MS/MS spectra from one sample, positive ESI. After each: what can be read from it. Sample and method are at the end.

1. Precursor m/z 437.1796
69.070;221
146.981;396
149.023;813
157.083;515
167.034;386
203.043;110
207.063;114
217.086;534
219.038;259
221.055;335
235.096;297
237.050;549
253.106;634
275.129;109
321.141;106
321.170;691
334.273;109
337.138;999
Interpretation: Best ion formula, uncertain: C22H29O9+. This scan alone may not settle the call. Eluted at 14.9 min.

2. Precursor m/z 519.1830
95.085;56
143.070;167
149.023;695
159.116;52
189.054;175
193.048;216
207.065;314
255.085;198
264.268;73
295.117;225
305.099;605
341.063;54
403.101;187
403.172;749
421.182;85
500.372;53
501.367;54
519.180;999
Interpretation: Ion C24H32NaO11+, likely [M+Na]+ of C24H32O11; structure open. This scan alone may not settle the call. Eluted at 14.3 min.
Annotated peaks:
m/z 95.085 C7H11+
m/z 143.070 C7H11O3+
m/z 149.023 C8H5O3+
m/z 159.116 C12H15+
m/z 189.054 C11H9O3+
m/z 193.048 C10H9O4+
m/z 207.065 C11H11O4+
m/z 255.085 C12H15O6+
m/z 295.117 C15H19O6+
m/z 305.099 C14H18NaO6+
m/z 341.063 C16H14NaO7+
m/z 403.172 C20H28NaO7+
m/z 421.182 C20H30NaO8+ loss of C4H2O3
m/z 519.180 precursor

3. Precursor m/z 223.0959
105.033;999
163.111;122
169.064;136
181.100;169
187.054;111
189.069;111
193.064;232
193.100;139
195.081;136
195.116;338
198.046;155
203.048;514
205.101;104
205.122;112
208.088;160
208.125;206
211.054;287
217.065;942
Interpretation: Composition C12H15O4+; not identified further. This scan alone may not settle the call. Eluted at 13.9 min.

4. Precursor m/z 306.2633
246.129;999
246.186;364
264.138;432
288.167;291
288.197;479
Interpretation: Best ion formula, uncertain: C16H36NO4+. This scan alone may not settle the call. Eluted at 14.9 min.

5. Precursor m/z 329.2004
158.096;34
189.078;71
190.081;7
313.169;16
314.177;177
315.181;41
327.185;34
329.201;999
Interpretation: Best ion formula, uncertain: C23H25N2+. Eluted at 14.1 min.
Annotated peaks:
m/z 158.096 C11H12N+
m/z 313.169 C22H21N2+ loss of CH4
m/z 314.177 C22H22N2+•
m/z 329.201 precursor

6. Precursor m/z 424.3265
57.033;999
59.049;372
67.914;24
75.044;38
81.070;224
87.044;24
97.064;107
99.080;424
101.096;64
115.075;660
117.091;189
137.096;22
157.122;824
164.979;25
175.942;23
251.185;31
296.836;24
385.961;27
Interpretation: Tentatively C=CCOCC(C)OCC(C)OCC(C)OCC(C)OCC(C)OCC(C)O (C21H42O7, [M+NH4]+). Eluted at 15.3 min.
Annotated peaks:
m/z 57.033 C3H5O+
m/z 59.049 C3H7O+
m/z 81.070 C6H9+
m/z 97.064 C6H9O+
m/z 99.080 C6H11O+
m/z 101.096 C6H13O+
m/z 115.075 C6H11O2+
m/z 117.091 C6H13O2+
m/z 157.122 C9H17O2+
Candidates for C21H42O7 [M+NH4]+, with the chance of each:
C=CCOCC(C)OCC(C)OCC(C)OCC(C)OCC(C)OCC(C)O, p=0.62
C=CCOC(C)COC(C)COC(C)COC(C)COC(C)COC(C)CO (in silico), p=0.03
other, p=0.35

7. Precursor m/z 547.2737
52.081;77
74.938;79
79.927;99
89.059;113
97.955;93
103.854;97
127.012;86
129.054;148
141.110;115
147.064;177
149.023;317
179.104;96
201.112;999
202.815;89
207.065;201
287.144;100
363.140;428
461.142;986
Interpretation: Best ion formula, uncertain: C26H43O12+. Eluted at 15.1 min.
Annotated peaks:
m/z 89.059 C4H9O2+
m/z 129.054 C6H9O3+
m/z 147.064 C6H11O4+
m/z 149.023 C8H5O3+
m/z 201.112 C10H17O4+
m/z 207.065 C11H11O4+
Candidates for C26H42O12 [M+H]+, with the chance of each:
bis[1,4-bis(1,3-dioxolan-2-yl)butyl] hexanedioate, O=C(CCCCC(=O)OC(CCCC1OCCO1)C1OCCO1)OC(CCCC1OCCO1)C1OCCO1, p=0.11
CC(CC(=O)OC1COC2C(OC(=O)CC(C)OC(=O)CCCCCO)COC12)OC(=O)CCCCCO, p=0.04
other, p=0.85

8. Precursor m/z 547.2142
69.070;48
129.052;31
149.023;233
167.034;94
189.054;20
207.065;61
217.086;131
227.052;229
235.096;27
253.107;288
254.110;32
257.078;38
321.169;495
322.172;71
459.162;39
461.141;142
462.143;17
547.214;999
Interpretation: Ion C26H36NaO11+, likely [M+Na]+ of C26H36O11; structure open. Eluted at 15.2 min.
Annotated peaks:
m/z 69.070 C5H9+
m/z 129.052 C4H10NaO3+
m/z 149.023 C8H5O3+
m/z 167.034 C8H7O4+
m/z 189.054 C11H9O3+
m/z 207.065 C11H11O4+
m/z 217.086 C13H13O3+
m/z 227.052 C8H12NaO6+
m/z 235.096 C13H15O4+
m/z 253.107 C13H17O5+
m/z 257.078 C13H14NaO4+
m/z 321.169 C18H25O5+
m/z 459.162 C22H28NaO9+ loss of C4H8O2
m/z 461.141 C21H26NaO10+ loss of C5H10O
m/z 547.214 precursor

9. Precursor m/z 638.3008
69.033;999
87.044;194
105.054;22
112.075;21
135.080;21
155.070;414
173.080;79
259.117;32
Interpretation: [M+NH4]+ of C28H44O15, probably CC(O)CC(=O)OC(C)CC(=O)OC(C)CC(=O)OC(C)CC(=O)OC(C)CC(=O)OC(C)CC(=O)OC(C)CC(=O)O. Eluted at 14.7 min.
Annotated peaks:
m/z 69.033 C4H5O+
m/z 87.044 C4H7O2+
m/z 155.070 C8H11O3+
m/z 173.080 C8H13O4+
Candidates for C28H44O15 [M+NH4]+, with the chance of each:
CC(O)CC(=O)OC(C)CC(=O)OC(C)CC(=O)OC(C)CC(=O)OC(C)CC(=O)OC(C)CC(=O)OC(C)CC(=O)O, p=0.77
other, p=0.23

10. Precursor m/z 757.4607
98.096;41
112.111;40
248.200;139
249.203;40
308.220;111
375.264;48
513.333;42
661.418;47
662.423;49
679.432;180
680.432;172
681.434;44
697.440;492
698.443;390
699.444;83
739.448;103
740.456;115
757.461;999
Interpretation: Best ion formula, uncertain: C42H65N2O10+. This scan alone may not settle the call. Eluted at 13.7 min.
Annotated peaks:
m/z 98.096 C6H12N+
m/z 112.111 C7H14N+
m/z 248.200 C16H26NO+
m/z 375.264 C22H35N2O3+
m/z 513.333 C30H45N2O5+
m/z 661.418 C40H57N2O6+ loss of C2H8O4
m/z 662.423 C37H60NO9+ loss of C5H5NO
m/z 679.432 C40H59N2O7+ loss of C2H6O3
m/z 697.440 C40H61N2O8+ loss of C2H4O2
m/z 740.456 C42H64N2O9+•
m/z 757.461 precursor

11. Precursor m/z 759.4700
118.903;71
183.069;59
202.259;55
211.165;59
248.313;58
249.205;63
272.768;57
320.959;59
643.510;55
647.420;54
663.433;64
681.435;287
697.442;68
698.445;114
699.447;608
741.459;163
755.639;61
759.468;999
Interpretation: Best ion formula, uncertain: C42H65N2O10+. The selected precursor is its M+2 isotope peak. Eluted at 13.7 min.

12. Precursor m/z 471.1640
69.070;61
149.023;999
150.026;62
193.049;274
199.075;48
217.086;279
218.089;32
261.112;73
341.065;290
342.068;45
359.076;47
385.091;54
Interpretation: Best ion formula, uncertain: C25H27O9+. Another ion of the same compound would help confirm this. Eluted at 14.6 min.
Annotated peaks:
m/z 69.070 C5H9+
m/z 149.023 C8H5O3+
m/z 193.049 C10H9O4+
m/z 199.075 C13H11O2+
m/z 217.086 C13H13O3+
m/z 261.112 C15H17O4+
m/z 341.065 C18H13O7+
m/z 359.076 C18H15O8+
m/z 385.091 C20H17O8+ loss of C5H10O

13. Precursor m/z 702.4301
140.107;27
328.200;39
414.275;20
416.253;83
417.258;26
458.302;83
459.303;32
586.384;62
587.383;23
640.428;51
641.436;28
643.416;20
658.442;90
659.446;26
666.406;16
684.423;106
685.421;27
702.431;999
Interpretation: Best ion formula, uncertain: C38H60N3O9+. Eluted at 13.7 min.
Annotated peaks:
m/z 140.107 C8H14NO+
m/z 414.275 C24H36N3O3+
m/z 416.253 C23H34N3O4+
m/z 586.384 C33H52N3O6+
m/z 587.383 C37H51N2O4+
m/z 641.436 C37H59N3O6+•
m/z 643.416 C36H57N3O7+•
m/z 658.442 C37H60N3O7+ loss of CO2
m/z 702.431 precursor

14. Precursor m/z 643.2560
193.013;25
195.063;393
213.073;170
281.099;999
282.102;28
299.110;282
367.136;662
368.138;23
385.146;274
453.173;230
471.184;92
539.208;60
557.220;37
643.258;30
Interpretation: [M+Na]+ of C28H44O15, probably CC(O)CC(=O)OC(C)CC(=O)OC(C)CC(=O)OC(C)CC(=O)OC(C)CC(=O)OC(C)CC(=O)OC(C)CC(=O)O. Class: Carboxylic acids and derivatives. Eluted at 14.6 min.
Annotated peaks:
m/z 195.063 C8H12NaO4+
m/z 213.073 C8H14NaO5+
m/z 281.099 C12H18NaO6+
m/z 299.110 C12H20NaO7+
m/z 367.136 C16H24NaO8+
m/z 385.146 C16H26NaO9+
m/z 453.173 C20H30NaO10+
m/z 539.208 C24H36NaO12+
m/z 643.258 precursor
Candidates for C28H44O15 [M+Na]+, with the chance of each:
CC(O)CC(=O)OC(C)CC(=O)OC(C)CC(=O)OC(C)CC(=O)OC(C)CC(=O)OC(C)CC(=O)OC(C)CC(=O)O, p=0.80
other, p=0.20

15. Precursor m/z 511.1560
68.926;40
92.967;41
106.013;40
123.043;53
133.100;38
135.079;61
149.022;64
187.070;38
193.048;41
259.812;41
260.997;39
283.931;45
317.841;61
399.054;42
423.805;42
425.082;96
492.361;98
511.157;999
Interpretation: Best ion formula, uncertain: C25H28NaO10+. This scan alone may not settle the call. Eluted at 14.6 min.

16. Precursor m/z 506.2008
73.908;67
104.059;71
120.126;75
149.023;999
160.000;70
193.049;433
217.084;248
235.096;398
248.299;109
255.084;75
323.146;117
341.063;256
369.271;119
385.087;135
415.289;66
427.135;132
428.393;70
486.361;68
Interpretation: Best ion formula, uncertain: C25H32NO10+. Another ion of the same compound would help confirm this. Eluted at 14.9 min.
Annotated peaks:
m/z 149.023 C8H5O3+
m/z 193.049 C10H9O4+
m/z 235.096 C13H15O4+

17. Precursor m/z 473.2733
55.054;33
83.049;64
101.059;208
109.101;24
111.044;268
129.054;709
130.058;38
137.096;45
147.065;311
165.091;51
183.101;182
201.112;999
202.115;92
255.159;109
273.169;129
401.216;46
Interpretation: Candidate ion formulas, none certain: C24H41O9+, score 0.83. If C24H41O9+: main product ions: 401.216 C20H33O8+, 273.169 C14H25O5+, 255.159 C14H23O4+, 201.112 C10H17O4+, 183.101 C10H15O3+, 165.091 C10H13O2+, 147.065 C6H11O4+, 137.096 C9H13O+, 129.054 C6H9O3+, 111.044 C6H7O2+, 101.059 C5H9O2+, 83.049 C5H7O+. Eluted at 14.4 min.

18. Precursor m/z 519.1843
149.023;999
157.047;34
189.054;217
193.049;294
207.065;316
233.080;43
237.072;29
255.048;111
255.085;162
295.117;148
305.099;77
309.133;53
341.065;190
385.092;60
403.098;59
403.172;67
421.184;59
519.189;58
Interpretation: Best ion formula, uncertain: C26H31O11+. Eluted at 13.8 min.
Annotated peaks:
m/z 149.023 C8H5O3+
m/z 189.054 C11H9O3+
m/z 193.049 C10H9O4+
m/z 207.065 C11H11O4+
m/z 233.080 C13H13O4+
m/z 255.085 C12H15O6+
m/z 295.117 C15H19O6+
m/z 309.133 C16H21O6+
m/z 341.065 C18H13O7+
m/z 385.092 C20H17O8+
m/z 421.184 C22H29O8+ loss of C4H2O3
m/z 519.189 precursor

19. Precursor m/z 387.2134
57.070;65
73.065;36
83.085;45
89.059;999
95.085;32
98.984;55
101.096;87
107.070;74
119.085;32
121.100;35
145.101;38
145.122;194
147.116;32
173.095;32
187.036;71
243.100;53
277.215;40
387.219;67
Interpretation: [M+H]+ of C16H35O8P, probably bis[2-(2-butoxyethoxy)ethyl] hydrogen phosphate, CCCCOCCOCCOP(=O)(O)OCCOCCOCCCC. Eluted at 13.7 min.
Annotated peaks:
m/z 57.070 C4H9+
m/z 83.085 C6H11+
m/z 89.059 C4H9O2+
m/z 98.984 H4O4P+
m/z 101.096 C6H13O+
m/z 107.070 C4H11O3+
m/z 145.122 C8H17O2+
m/z 187.036 C4H12O6P+
m/z 243.100 C8H20O6P+
Candidates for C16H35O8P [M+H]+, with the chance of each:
bis[2-(2-butoxyethoxy)ethyl] hydrogen phosphate, CCCCOCCOCCOP(=O)(O)OCCOCCOCCCC, p=0.70
other, p=0.30

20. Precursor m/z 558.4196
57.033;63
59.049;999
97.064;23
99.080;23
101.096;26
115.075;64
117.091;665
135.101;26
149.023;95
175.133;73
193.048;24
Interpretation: [M+NH4]+ of C27H56O10, probably PPG (9), CC(O)COC(C)COC(C)COC(C)COC(C)COC(C)COC(C)COC(C)COC(C)CO. Eluted at 14.1 min.
Annotated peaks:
m/z 57.033 C3H5O+
m/z 59.049 C3H7O+
m/z 115.075 C6H11O2+
m/z 117.091 C6H13O2+
m/z 149.023 C8H5O3+
m/z 175.133 C9H19O3+
Candidates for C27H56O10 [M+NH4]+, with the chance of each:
PPG (9), CC(O)COC(C)COC(C)COC(C)COC(C)COC(C)COC(C)COC(C)COC(C)CO, p=0.86
other, p=0.14

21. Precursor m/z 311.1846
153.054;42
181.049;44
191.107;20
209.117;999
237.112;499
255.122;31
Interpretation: Ion C17H27O5+, likely [M+H]+ of C17H26O5; structure open. Eluted at 14.9 min.
Annotated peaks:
m/z 153.054 C8H9O3+
m/z 181.049 C9H9O4+
m/z 209.117 C12H17O3+
m/z 237.112 C13H17O4+ loss of C4H10O

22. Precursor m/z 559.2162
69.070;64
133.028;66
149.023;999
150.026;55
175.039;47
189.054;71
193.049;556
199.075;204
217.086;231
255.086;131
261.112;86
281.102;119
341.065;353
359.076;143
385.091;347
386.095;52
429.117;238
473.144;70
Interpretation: Candidate ion formulas, none certain: C29H35O11+, score 0.89. If C29H35O11+: fragments: 473.144 C24H25O10+, 429.117 C22H21O9+, 385.091 C20H17O8+, 359.076 C18H15O8+, 341.065 C18H13O7+, 281.102 C14H17O6+, 261.112 C15H17O4+, 255.086 C12H15O6+, 217.086 C13H13O3+, 199.075 C13H11O2+, 193.049 C10H9O4+, 189.054 C11H9O3+, 175.039 C10H7O3+, 149.023 C8H5O3+, 133.028 C8H5O2+, 69.070 C5H9+. Eluted at 14.7 min.

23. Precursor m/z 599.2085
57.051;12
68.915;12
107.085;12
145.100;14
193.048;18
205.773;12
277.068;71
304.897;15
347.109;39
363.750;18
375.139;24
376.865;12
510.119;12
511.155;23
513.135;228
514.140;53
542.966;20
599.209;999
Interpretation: Best ion formula, uncertain: C29H36NaO12+. This scan alone may not settle the call. Eluted at 14.6 min.
Annotated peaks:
m/z 107.085 C8H11+
m/z 145.100 C11H13+
m/z 193.048 C10H9O4+
m/z 277.068 C12H14NaO6+
m/z 347.109 C16H20NaO7+
m/z 511.155 C25H28NaO10+ loss of C4H8O2
m/z 513.135 C24H26NaO11+ loss of C5H10O
m/z 599.209 precursor

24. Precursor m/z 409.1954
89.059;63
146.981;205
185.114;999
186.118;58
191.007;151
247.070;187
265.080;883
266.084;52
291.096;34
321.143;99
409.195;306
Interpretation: Tentatively bis[2-(2-butoxyethoxy)ethyl] hydrogen phosphate, CCCCOCCOCCOP(=O)(O)OCCOCCOCCCC (C16H35O8P, [M+Na]+). Eluted at 13.6 min.
Annotated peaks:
m/z 89.059 C4H9O2+
m/z 146.981 C2H5NaO4P+
m/z 185.114 C8H18NaO3+
m/z 191.007 C4H9NaO5P+
m/z 247.070 C8H17NaO5P+
m/z 265.080 C8H19NaO6P+
m/z 321.143 C12H27NaO6P+ loss of C4H8O2
m/z 409.195 precursor
Candidates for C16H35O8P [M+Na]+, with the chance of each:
bis[2-(2-butoxyethoxy)ethyl] hydrogen phosphate, CCCCOCCOCCOP(=O)(O)OCCOCCOCCCC, p=0.69
other, p=0.31

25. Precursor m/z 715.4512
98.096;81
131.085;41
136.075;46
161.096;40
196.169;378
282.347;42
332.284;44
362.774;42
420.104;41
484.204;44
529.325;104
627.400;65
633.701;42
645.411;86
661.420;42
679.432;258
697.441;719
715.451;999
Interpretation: Best ion formula, uncertain: C40H63N2O9+. Eluted at 13.4 min.
Annotated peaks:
m/z 98.096 C6H12N+
m/z 131.085 C10H11+
m/z 136.075 C8H10NO+
m/z 161.096 C11H13O+
m/z 196.169 C12H22NO+
m/z 529.325 C30H45N2O6+
m/z 627.400 C36H55N2O7+ loss of C4H8O2
m/z 645.411 C36H57N2O8+ loss of C4H6O
m/z 661.420 C40H57N2O6+ loss of 3 H2O
m/z 697.441 C40H61N2O8+ loss of H2O
m/z 715.451 precursor
Candidates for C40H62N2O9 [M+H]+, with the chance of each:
COCCCOC1CCC2(C)C(C1)C(=O)C=C1C2CCC2(C)C1(O)CCC21C#CCC2CC3C(CNCC(C)O)C(OC3C(O)N2)C(O)C1(C)O, p=0.16
CNCCNCC1(O)C2OC(=O)C=C2C2C(CC3(O)C2(C)CCC2C3(O)CC3CC(C(C)C4CCCC4)CCC4C(O)CCC2(C=O)C34O)C1O (in silico), p=0.03
other, p=0.81

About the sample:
Source given for the study: environmental samples
Instrument: Q Exactive
Preparation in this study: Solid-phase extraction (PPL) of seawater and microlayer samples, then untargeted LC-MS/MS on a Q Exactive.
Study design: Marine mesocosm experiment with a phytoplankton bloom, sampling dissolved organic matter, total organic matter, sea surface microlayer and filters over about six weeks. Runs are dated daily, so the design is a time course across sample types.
Setting: seaspray mesocosm
Material: dissolved organic matter
Extract: solid-phase extraction (PPL)
Project: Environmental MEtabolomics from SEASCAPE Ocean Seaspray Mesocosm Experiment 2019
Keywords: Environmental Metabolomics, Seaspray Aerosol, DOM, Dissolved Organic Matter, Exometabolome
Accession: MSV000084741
